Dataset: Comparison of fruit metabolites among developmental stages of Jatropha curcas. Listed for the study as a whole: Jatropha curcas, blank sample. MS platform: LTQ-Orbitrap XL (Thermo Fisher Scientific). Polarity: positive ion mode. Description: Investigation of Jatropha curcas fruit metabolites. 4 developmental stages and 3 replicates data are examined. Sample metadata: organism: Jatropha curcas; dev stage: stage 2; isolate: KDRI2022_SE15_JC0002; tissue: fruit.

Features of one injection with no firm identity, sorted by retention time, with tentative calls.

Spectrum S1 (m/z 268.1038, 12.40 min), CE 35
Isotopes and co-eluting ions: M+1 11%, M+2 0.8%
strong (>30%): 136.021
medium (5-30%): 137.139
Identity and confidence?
Tentative composition C10H14N5O4+. This scan alone may not settle the call. Some main peaks are unassigned, so the spectrum may be mixed.

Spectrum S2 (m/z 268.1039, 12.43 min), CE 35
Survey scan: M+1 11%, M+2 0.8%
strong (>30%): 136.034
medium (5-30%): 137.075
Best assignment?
Tentative composition C10H14N5O4+. This scan alone may not settle the call. Some main peaks are unassigned, so the spectrum may be mixed.

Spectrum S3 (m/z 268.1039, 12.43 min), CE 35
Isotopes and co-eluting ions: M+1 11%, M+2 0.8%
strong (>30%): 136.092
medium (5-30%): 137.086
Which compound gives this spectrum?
Ion formula C10H14N5O4+; adduct and structure open. This scan alone may not settle the call. Some main peaks are unassigned, so the spectrum may be mixed.

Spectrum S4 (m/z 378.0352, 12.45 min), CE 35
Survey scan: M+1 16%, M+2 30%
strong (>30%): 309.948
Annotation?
Reads as inorganic or metal-containing ion. This scan alone may not settle the call.

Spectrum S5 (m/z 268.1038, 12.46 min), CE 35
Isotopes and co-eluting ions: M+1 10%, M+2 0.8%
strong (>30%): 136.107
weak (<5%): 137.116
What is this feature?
Ion formula C10H14N5O4+; adduct and structure open. This scan alone may not settle the call.

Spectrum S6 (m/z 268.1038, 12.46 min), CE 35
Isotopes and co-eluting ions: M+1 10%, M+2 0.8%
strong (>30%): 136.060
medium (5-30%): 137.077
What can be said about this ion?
Likely Adenosine, Nc1ncnc2c1ncn2C1OC(CO)C(O)C1O (C10H13N5O4, [M+H]+). This scan alone may not settle the call.
Fragment ions: 136.060 C4H10NO4+ (loss of C6H4N4)
Candidates for C10H13N5O4 [M+H]+, with the chance of each: 0.76 Adenosine, Nc1ncnc2c1ncn2C1OC(CO)C(O)C1O; 0.24 other

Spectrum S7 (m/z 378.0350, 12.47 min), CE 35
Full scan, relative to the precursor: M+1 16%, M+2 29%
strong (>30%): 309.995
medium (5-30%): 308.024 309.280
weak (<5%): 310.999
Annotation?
Reads as inorganic or metal-containing ion. This scan alone may not settle the call.

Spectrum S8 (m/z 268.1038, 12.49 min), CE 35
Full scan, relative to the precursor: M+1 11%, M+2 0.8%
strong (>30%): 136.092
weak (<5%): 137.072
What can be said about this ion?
Ion formula C10H14N5O4+; adduct and structure open. This scan alone may not settle the call. Some main peaks are unassigned, so the spectrum may be mixed.

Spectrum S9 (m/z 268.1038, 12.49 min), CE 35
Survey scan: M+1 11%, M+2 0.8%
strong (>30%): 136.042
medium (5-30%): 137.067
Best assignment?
Ion formula C10H14N5O4+; adduct and structure open. This scan alone may not settle the call. Some main peaks are unassigned, so the spectrum may be mixed.

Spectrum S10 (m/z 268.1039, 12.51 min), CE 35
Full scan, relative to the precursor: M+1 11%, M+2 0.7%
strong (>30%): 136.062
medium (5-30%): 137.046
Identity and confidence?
Likely Adenosine, Nc1ncnc2c1ncn2C1OC(CO)C(O)C1O (C10H13N5O4, [M+H]+).
Fragment ions: 136.062 C5H6N5+ protonated adenine; 137.046 C5H5N4O+ (loss of C5H9NO3)
Candidates for C10H13N5O4 [M+H]+, with the chance of each: 0.82 Adenosine, Nc1ncnc2c1ncn2C1OC(CO)C(O)C1O; 0.18 other

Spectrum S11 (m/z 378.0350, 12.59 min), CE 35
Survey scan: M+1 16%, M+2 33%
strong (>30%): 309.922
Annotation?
Reads as inorganic or metal-containing ion. This scan alone may not settle the call.

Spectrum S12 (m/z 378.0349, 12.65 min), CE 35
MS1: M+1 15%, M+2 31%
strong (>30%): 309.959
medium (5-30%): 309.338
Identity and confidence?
Reads as inorganic or metal-containing ion. This scan alone may not settle the call.

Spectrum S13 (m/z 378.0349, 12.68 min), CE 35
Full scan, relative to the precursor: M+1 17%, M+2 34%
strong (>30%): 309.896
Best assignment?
Reads as inorganic or metal-containing ion. This scan alone may not settle the call.

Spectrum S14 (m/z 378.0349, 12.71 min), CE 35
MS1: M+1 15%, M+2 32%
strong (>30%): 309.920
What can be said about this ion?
Reads as inorganic or metal-containing ion. This scan alone may not settle the call.

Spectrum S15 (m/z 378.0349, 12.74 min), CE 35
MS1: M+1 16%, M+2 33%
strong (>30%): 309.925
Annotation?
Reads as inorganic or metal-containing ion. This scan alone may not settle the call.

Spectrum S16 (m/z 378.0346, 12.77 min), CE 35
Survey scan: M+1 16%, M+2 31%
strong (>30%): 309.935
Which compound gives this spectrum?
Reads as inorganic or metal-containing ion. This scan alone may not settle the call.

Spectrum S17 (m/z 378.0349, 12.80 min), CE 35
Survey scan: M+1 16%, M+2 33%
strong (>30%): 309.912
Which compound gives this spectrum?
Reads as inorganic or metal-containing ion. This scan alone may not settle the call.

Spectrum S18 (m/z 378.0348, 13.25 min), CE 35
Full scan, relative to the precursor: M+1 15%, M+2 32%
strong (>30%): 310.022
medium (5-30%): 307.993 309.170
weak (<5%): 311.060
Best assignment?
Reads as inorganic or metal-containing ion. This scan alone may not settle the call.

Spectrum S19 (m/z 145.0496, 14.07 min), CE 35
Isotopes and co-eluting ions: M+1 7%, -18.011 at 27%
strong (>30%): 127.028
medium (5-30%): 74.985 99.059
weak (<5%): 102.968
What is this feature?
Tentative composition C6H9O4+. This scan alone may not settle the call. Some main peaks are unassigned, so the spectrum may be mixed.

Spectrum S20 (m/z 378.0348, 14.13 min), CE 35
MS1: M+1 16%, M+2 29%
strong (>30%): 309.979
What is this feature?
Reads as inorganic or metal-containing ion. This scan alone may not settle the call.

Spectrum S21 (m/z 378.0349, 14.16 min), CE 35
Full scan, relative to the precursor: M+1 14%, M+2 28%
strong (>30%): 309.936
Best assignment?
Reads as inorganic or metal-containing ion. This scan alone may not settle the call.

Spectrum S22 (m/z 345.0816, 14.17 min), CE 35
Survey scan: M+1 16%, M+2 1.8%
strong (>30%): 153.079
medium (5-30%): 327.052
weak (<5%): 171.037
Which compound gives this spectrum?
Tentative composition C14H17O10+. This scan alone may not settle the call. Some main peaks are unassigned, so the spectrum may be mixed.

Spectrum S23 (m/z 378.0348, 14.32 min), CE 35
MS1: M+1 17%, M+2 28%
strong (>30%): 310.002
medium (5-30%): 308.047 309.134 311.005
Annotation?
Reads as inorganic or metal-containing ion. This scan alone may not settle the call.

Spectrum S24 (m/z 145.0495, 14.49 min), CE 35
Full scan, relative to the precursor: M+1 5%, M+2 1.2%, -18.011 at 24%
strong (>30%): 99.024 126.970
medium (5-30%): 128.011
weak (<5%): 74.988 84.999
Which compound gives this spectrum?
Tentative composition C6H9O4+. Some main peaks are unassigned, so the spectrum may be mixed.

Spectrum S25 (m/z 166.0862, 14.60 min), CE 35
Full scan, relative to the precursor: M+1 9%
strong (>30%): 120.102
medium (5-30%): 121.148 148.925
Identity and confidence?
Ion formula C9H12NO2+; adduct and structure open. This scan alone may not settle the call. Some main peaks are unassigned, so the spectrum may be mixed.

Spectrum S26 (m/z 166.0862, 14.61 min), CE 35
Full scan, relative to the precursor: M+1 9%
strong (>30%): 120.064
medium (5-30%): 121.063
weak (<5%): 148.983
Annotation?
Tentative composition C9H12NO2+. This scan alone may not settle the call. Some main peaks are unassigned, so the spectrum may be mixed.

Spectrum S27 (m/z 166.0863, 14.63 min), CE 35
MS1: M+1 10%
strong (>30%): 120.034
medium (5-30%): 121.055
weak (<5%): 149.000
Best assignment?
Tentative composition C9H12NO2+. This scan alone may not settle the call. Some main peaks are unassigned, so the spectrum may be mixed.

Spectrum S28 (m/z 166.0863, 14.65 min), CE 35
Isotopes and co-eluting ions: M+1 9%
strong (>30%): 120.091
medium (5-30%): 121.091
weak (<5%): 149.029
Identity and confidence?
Tentative composition C9H12NO2+. This scan alone may not settle the call. Some main peaks are unassigned, so the spectrum may be mixed.

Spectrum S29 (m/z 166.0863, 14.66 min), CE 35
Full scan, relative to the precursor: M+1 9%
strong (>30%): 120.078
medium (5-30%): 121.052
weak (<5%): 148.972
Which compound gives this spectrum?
Ion formula C9H12NO2+; adduct and structure open. This scan alone may not settle the call.
